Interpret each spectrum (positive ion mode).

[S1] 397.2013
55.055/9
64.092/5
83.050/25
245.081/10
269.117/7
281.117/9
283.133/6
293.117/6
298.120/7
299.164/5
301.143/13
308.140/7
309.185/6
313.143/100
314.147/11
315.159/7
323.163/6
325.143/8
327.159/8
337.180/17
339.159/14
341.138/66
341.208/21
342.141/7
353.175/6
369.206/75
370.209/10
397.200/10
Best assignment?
Low-mass fragments fit 83.050 C5H7O+. Eluted at 6.3 min.

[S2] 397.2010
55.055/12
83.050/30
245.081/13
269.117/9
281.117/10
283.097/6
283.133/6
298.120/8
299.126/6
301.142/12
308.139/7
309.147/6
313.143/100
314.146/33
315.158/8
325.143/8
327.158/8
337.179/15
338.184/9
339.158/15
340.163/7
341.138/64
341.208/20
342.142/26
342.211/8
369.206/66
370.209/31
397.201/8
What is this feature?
Low-mass fragments fit 83.050 C5H7O+. Eluted at 6.3 min.

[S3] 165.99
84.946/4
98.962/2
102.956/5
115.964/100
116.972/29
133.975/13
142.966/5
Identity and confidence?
Reads as inorganic or metal-containing ion. Eluted at 6.3 min.

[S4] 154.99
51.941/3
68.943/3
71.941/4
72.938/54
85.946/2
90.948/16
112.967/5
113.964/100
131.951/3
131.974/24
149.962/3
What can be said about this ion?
Reads as inorganic or metal-containing ion. Eluted at 6.3 min.

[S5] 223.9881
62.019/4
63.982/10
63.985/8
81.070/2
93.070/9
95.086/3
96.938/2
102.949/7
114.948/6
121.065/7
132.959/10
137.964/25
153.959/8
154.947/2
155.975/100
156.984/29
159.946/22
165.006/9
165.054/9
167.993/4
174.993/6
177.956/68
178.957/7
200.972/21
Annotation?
Reads as inorganic or metal-containing ion. Eluted at 6.3 min.

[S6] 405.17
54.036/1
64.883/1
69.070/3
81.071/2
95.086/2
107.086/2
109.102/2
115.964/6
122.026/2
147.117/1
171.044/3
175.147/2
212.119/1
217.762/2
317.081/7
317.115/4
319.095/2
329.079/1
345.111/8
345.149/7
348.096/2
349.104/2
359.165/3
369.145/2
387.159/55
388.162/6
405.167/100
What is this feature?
Low-mass fragments fit 69.070 C5H9+. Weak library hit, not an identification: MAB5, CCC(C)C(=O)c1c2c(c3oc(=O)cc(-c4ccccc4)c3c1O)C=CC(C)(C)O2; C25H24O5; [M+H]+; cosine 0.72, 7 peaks. Eluted at 6.4 min.

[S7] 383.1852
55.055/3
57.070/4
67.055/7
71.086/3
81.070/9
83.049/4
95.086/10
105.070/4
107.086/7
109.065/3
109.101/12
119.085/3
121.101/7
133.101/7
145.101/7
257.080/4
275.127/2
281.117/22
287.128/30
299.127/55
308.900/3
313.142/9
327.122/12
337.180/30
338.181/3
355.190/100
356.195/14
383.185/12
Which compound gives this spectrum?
Low-mass fragments fit 145.101 C11H13+, 133.101 C10H13+, 109.101 C8H13+, 107.086 C8H11+, 95.086 C7H11+, 81.070 C6H9+, 67.055 C5H7+. Eluted at 6.4 min.

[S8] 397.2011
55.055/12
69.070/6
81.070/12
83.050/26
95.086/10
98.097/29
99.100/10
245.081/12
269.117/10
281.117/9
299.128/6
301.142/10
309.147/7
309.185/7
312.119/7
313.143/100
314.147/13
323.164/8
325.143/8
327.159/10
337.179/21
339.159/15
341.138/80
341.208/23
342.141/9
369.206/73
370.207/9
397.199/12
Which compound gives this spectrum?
Low-mass fragments fit 98.097 C6H12N+, 95.086 C7H11+, 83.050 C5H7O+, 81.070 C6H9+, 69.070 C5H9+. Eluted at 6.4 min.

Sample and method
Organism: Euphorbiaceae
Instrument: Q-Exactive Plus
Preparation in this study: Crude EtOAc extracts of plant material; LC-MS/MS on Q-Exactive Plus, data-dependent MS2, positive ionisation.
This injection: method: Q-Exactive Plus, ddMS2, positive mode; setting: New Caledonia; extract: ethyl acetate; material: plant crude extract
Project: New Caledonian Euphorbiaceae part2
MassIVE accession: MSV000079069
